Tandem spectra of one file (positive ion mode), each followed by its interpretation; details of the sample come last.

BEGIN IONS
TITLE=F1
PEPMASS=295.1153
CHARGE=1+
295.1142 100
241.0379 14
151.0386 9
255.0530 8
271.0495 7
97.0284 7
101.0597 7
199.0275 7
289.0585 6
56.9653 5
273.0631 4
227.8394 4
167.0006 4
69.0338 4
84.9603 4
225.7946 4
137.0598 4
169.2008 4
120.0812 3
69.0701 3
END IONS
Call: By mass alone: 120.0812 C8H10N+, 101.0597 C5H9O2+, 97.0284 C5H5O2+, 69.0701 C5H9+, 69.0338 C4H5O+. Often a marker: 120.0812 (phenylalanine immonium); isomers are possible. Elutes at 80 s.

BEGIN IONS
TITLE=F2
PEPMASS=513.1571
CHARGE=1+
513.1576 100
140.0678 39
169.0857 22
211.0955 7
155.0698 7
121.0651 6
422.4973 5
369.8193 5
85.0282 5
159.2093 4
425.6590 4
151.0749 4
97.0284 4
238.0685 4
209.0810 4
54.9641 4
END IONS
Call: By mass alone: 97.0284 C5H5O2+, 85.0282 C4H5O2+. Elutes at 87 s.

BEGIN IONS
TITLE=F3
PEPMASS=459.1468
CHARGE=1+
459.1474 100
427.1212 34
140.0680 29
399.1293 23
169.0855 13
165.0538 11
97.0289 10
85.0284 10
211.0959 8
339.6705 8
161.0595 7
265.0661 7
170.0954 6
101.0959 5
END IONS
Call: Neutral losses: CH4O to 427.1212. By mass alone: 97.0289 C5H5O2+, 85.0284 C4H5O2+. Elutes at 89 s.

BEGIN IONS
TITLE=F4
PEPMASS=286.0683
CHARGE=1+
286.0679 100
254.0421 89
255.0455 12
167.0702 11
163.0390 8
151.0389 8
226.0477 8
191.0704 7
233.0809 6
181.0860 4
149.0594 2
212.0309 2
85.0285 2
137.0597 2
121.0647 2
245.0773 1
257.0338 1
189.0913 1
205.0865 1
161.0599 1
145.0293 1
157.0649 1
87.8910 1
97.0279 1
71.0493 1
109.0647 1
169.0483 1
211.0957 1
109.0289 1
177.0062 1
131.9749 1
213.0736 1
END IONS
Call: Ion C13H13NNaO5+, likely [M+Na]+ of C13H13NO5; structure open. Elutes at 90 s.
Peak assignments: 151.0389: C8H7O3+; 163.0390: C9H7O3+; 167.0702: C9H11O3+; 181.0860: C10H13O3+; 191.0704: C11H11O3+; 226.0477: C11H9NNaO3+; 233.0809: C13H13O4+; 254.0421: C12H9NNaO4+; 286.0679: precursor

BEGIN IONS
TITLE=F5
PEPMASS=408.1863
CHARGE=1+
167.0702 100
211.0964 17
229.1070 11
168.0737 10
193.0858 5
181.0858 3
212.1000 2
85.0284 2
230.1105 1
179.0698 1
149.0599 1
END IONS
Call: [M+NH4]+ of C17H26O10; a weak lead is COc1cc(CC(O)CO)cc(OC)c1OC1OC(CO)C(O)C(O)C1O or something close to it. Elutes at 91 s.
Peak assignments: 167.0702: C9H11O3+; 193.0858: C11H13O3+; 211.0964: C11H15O4+; 229.1070: C11H17O5+
Chance of each structure for C17H26O10 [M+NH4]+: COc1cc(CC(O)CO)cc(OC)c1OC1OC(CO)C(O)C(O)C1O 0.53; Todatriol glucoside, COc1cc(CC(O)COC2OC(CO)C(O)C(O)C2O)cc(O)c1OC 0.10; COc1cc(CC(O)COC2OC(CO)C(O)C(O)C2O)cc(OC)c1O 0.06; other 0.31

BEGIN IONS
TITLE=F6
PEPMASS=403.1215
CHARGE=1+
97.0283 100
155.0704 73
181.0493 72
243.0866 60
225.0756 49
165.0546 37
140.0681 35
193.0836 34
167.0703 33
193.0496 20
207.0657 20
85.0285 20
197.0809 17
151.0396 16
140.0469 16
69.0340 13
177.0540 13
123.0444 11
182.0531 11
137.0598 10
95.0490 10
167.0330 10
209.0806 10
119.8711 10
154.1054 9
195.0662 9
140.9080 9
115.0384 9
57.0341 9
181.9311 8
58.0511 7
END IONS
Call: By mass alone: 155.0704 C8H11O3+, 123.0444 C7H7O2+, 115.0384 C5H7O3+, 97.0283 C5H5O2+, 95.0490 C6H7O+, 85.0285 C4H5O2+, 69.0340 C4H5O+, 57.0341 C3H5O+. Candidate ion formulas, none certain: C15H24NaO11+ (score 0.14, explains 91%). Elutes at 92 s.

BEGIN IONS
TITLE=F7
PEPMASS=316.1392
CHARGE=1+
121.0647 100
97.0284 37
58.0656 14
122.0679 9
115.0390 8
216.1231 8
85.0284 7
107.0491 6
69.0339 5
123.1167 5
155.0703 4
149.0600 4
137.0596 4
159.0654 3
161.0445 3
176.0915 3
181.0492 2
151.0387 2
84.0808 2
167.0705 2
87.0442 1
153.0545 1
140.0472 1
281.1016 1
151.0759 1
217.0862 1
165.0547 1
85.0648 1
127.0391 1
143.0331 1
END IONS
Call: Ion C14H22NO7+, likely [M+NH4]+ of C14H18O7; structure open. Elutes at 93 s.
Peak assignments: 69.0339: C4H5O+; 85.0284: C4H5O2+; 97.0284: C5H5O2+; 107.0491: C7H7O+; 115.0390: C5H7O3+; 123.1167: C9H15+; 155.0703: C8H11O3+; 216.1231: C10H18NO4+

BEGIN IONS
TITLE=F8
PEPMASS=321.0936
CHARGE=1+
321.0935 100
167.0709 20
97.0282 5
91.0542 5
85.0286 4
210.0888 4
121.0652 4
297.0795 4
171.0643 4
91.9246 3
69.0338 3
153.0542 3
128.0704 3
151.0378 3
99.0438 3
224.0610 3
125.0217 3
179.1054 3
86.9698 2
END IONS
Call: Tentative composition C14H18NaO7+. Elutes at 93 s.
Peak assignments: 69.0338: C4H5O+; 85.0286: C4H5O2+; 86.9698: NaO4+; 91.0542: C7H7+; 97.0282: C5H5O2+; 99.0438: C5H7O2+; 125.0217: C4H6NaO3+; 153.0542: C8H9O3+; 167.0709: C9H11O3+; 171.0643: C8H11O4+; 210.0888: C11H14O4+•; 321.0935: precursor

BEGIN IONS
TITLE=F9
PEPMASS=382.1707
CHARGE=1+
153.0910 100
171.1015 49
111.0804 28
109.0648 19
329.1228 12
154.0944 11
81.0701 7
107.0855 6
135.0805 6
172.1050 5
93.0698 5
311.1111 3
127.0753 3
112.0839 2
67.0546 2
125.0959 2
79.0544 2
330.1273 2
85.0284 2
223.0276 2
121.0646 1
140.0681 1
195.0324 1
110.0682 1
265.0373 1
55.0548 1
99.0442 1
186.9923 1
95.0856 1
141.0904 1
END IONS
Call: Tentative composition C15H28NO10+. Elutes at 95 s.
Peak assignments: 81.0701: C6H9+; 93.0698: C7H9+; 107.0855: C8H11+; 109.0648: C7H9O+; 111.0804: C7H11O+; 135.0805: C9H11O+; 153.0910: C9H13O2+; 171.1015: C9H15O3+; 329.1228: C15H21O8+

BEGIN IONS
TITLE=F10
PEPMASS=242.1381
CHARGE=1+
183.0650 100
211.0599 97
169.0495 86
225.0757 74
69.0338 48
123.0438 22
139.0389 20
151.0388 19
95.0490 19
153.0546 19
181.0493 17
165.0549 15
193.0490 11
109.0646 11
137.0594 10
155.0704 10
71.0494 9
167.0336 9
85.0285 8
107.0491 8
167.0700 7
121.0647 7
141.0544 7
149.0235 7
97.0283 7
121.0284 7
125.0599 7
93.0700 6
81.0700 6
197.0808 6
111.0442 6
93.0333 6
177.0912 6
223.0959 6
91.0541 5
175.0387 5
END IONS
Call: Ion C12H20NO4+, likely [M+NH4]+ of C12H16O4; structure open. Elutes at 99 s.
Peak assignments: 69.0338: C4H5O+; 71.0494: C4H7O+; 81.0700: C6H9+; 85.0285: C4H5O2+; 91.0541: C7H7+; 93.0333: C6H5O+; 93.0700: C7H9+; 95.0490: C6H7O+; 97.0283: C5H5O2+; 107.0491: C7H7O+; 109.0646: C7H9O+; 111.0442: C6H7O2+; 121.0284: C7H5O2+; 123.0438: C7H7O2+; 125.0599: C7H9O2+; 139.0389: C7H7O3+; 141.0544: C7H9O3+; 153.0546: C8H9O3+; 155.0704: C8H11O3+; 165.0549: C9H9O3+; 167.0700: C9H11O3+; 169.0495: C8H9O4+; 177.0912: C11H13O2+; 183.0650: C9H11O4+; 197.0808: C10H13O4+

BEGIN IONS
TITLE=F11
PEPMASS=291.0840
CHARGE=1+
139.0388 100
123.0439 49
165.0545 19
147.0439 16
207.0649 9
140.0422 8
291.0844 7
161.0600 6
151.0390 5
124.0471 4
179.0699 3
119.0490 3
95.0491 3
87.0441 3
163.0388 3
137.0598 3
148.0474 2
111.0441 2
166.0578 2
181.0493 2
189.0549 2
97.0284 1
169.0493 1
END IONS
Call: Likely epicatechin, Oc1cc(O)c2c(c1)OC(c1ccc(O)c(O)c1)C(O)C2 (C15H14O6, [M+H]+). Class: Flavonoids. Elutes at 100 s.
Peak assignments: 123.0439: C7H7O2+; 139.0388: C7H7O3+; 147.0439: C9H7O2+; 151.0390: C8H7O3+; 161.0600: C10H9O2+; 165.0545: C9H9O3+; 207.0649: C11H11O4+; 291.0844: precursor
Chance of each structure for C15H14O6 [M+H]+: epicatechin, Oc1cc(O)c2c(c1)OC(c1ccc(O)c(O)c1)C(O)C2 0.84; other 0.16

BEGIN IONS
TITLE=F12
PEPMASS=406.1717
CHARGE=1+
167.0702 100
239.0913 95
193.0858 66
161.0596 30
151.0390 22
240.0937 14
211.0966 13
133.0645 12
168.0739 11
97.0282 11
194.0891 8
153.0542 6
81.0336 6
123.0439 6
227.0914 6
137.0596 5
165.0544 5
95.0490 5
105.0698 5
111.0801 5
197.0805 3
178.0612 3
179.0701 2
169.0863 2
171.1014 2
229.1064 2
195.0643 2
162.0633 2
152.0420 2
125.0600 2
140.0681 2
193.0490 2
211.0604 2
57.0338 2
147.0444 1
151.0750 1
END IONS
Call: By mass alone: 95.0490 C6H7O+, 81.0336 C5H5O+. Elutes at 100 s.

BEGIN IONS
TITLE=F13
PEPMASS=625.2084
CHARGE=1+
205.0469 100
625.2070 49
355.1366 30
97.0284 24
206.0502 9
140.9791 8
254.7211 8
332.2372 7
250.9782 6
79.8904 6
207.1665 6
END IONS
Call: Tentative composition C27H38NaO15+. This ion alone may not settle the call. Elutes at 101 s.
Peak assignments: 97.0284: C5H5O2+; 140.9791: C3H2NaO5+; 205.0469: C9H10NaO4+; 355.1366: C15H24NaO8+; 625.2070: precursor

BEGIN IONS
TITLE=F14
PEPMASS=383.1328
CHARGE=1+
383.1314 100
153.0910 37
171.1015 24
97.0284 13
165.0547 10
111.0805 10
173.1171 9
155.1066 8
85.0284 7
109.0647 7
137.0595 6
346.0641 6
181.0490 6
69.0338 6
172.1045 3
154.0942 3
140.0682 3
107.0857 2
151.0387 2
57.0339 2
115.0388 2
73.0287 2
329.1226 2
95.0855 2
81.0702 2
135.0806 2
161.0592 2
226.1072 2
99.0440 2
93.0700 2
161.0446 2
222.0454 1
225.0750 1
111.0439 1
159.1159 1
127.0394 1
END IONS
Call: Tentative composition C18H23O9+. Elutes at 105 s.
Peak assignments: 57.0339: C3H5O+; 69.0338: C4H5O+; 73.0287: C3H5O2+; 81.0702: C6H9+; 85.0284: C4H5O2+; 93.0700: C7H9+; 95.0855: C7H11+; 97.0284: C5H5O2+; 99.0440: C5H7O2+; 107.0857: C8H11+; 109.0647: C7H9O+; 111.0805: C7H11O+; 115.0388: C5H7O3+; 135.0806: C9H11O+; 151.0387: C8H7O3+; 153.0910: C9H13O2+; 155.1066: C9H15O2+; 161.0446: C6H9O5+; 161.0592: C10H9O2+; 165.0547: C9H9O3+; 171.1015: C9H15O3+; 173.1171: C9H17O3+; 181.0490: C9H9O4+; 329.1226: C15H21O8+; 383.1314: precursor

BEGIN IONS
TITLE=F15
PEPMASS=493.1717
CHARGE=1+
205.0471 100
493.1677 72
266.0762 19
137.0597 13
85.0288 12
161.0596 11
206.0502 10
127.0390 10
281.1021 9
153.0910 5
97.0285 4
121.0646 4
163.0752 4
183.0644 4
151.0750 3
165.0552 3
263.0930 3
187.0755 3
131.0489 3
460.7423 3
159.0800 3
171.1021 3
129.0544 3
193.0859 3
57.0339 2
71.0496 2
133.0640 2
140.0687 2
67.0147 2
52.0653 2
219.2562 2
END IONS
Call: By mass alone: 127.0390 C6H7O3+, 85.0288 C4H5O2+. Elutes at 105 s.

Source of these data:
Source: Mus musculus
Acquired on: Q Exactive
Study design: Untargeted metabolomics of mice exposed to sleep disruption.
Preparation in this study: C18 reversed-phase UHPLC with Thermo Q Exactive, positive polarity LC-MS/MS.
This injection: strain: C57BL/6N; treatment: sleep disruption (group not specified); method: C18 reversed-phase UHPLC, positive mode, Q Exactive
Project: ONR MouseStudy
